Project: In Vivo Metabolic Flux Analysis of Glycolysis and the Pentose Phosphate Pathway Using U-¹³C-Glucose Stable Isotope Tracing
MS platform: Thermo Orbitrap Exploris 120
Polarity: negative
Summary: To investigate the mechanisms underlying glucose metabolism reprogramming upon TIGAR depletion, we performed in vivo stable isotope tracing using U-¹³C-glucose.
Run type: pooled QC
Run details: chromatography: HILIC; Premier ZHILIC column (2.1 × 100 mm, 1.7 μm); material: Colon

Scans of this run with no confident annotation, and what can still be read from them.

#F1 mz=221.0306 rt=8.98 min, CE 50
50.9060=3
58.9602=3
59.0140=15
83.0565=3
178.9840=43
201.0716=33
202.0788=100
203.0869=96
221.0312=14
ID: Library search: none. Formula: undetermined. Mass differences fit C3H6 to 178.9840. Fragments with one fitting formula: 59.0140 C2H3O2-. The spectrum may be mixed.

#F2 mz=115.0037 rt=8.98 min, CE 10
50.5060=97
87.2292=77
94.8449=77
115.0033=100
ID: The ion is C4H3O4-. This scan alone may not settle the call. The spectrum may be mixed.

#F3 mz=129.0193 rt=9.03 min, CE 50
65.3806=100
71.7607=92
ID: Tentative composition C5H5O4-. This scan alone may not settle the call. Much of the strong signal is not assigned to this ion. The spectrum may be mixed.

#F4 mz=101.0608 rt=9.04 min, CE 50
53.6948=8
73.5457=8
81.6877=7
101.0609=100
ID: Tentative composition C5H9O2-. This scan alone may not settle the call.

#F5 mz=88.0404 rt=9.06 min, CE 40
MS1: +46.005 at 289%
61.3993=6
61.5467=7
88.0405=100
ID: Tentative composition C3H6NO2-. This scan alone may not settle the call.

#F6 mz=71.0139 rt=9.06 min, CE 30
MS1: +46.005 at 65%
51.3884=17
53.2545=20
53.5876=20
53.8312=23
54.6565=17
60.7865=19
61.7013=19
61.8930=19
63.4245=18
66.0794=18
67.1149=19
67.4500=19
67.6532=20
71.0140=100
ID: Tentative composition C3H3O2-. Much of the strong signal is not assigned to this ion.

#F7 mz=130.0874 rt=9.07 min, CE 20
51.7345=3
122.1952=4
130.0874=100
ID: The ion is C6H12NO2-. This scan alone may not settle the call.

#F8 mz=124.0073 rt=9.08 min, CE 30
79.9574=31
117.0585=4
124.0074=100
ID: Ion C2H6NO3S-, likely [M-H]- of C2H7NO3S; structure open. This scan alone may not settle the call. Confidence 0.91.
Structure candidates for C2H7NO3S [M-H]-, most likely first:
Taurine, NCCS(=O)(=O)O 0.43
dimethylsulfamic acid, CN(C)S(=O)(=O)O 0.03
none of these 0.54

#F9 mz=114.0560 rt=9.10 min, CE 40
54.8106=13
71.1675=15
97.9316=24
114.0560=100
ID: Tentative composition C5H8NO2-. This scan alone may not settle the call.

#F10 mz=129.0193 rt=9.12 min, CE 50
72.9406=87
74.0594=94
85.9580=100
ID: The ion is C5H5O4-. Much of the strong signal is not assigned to this ion. The spectrum may be mixed.

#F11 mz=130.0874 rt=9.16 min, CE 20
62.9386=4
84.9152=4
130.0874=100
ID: The ion is C6H12NO2-. This scan alone may not settle the call.

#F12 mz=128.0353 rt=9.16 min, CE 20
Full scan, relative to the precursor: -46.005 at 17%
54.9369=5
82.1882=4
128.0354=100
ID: Tentative composition C5H6NO3-. This scan alone may not settle the call.

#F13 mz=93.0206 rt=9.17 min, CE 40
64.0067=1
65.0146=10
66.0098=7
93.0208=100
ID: Ion C3HN4-, likely [M-H]- of C3H2N4; structure open.

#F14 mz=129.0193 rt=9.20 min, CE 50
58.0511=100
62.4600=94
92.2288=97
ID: Tentative composition C5H5O4-. This scan alone may not settle the call. Much of the strong signal is not assigned to this ion. The spectrum may be mixed.

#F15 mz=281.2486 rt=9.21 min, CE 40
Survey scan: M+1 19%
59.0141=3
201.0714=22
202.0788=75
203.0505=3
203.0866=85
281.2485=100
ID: The ion is C18H33O2-. Much of the strong signal is not assigned to this ion.

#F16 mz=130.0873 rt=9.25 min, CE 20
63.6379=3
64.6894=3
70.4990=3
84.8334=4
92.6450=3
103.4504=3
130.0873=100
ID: The ion is C6H12NO2-. This scan alone may not settle the call.

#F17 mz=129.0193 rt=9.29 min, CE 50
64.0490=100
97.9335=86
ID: Tentative composition C5H5O4-. This scan alone may not settle the call. Much of the strong signal is not assigned to this ion. The spectrum may be mixed.

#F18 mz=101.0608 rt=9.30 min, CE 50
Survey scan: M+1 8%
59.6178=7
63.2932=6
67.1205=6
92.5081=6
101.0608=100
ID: The ion is C5H9O2-. This scan alone may not settle the call.

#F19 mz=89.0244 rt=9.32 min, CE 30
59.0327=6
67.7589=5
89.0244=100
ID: Tentative composition C3H5O3-. This scan alone may not settle the call.

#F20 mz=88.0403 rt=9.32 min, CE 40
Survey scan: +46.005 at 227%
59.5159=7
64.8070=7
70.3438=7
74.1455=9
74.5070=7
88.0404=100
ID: Tentative composition C3H6NO2-. This scan alone may not settle the call.

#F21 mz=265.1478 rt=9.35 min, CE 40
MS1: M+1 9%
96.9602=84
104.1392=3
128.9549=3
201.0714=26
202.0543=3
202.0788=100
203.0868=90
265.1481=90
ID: The ion is C12H25O4S-. Much of the strong signal is not assigned to this ion.

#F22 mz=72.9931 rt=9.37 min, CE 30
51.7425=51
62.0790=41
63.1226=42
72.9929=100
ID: The ion is C2HO3-. This ion alone may not settle the call. The spectrum may be mixed.

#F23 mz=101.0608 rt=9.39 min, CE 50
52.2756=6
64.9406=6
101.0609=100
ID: Tentative composition C5H9O2-. This scan alone may not settle the call.

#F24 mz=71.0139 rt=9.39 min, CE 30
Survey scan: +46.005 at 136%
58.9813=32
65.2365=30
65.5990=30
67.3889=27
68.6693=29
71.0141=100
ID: Tentative composition C3H3O2-. This scan alone may not settle the call. Much of the strong signal is not assigned to this ion.

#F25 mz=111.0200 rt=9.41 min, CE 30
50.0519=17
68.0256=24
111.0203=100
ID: Tentative composition C4H3N2O2-. This scan alone may not settle the call.

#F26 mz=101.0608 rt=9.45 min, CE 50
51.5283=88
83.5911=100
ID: Tentative composition C5H9O2-. This scan alone may not settle the call. Much of the strong signal is not assigned to this ion.

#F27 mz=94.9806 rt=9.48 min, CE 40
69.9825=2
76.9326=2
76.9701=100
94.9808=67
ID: Reads as inorganic or metal-containing ion. This scan alone may not settle the call. Confidence 0.78.

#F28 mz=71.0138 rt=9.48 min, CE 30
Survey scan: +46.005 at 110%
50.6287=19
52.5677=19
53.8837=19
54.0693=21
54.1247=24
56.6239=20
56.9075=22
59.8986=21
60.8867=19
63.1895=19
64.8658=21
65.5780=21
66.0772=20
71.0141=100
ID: Tentative composition C3H3O2-. Much of the strong signal is not assigned to this ion.

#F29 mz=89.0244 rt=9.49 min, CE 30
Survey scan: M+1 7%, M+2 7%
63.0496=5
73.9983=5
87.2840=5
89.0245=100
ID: Tentative composition C3H5O3-. This scan alone may not settle the call.
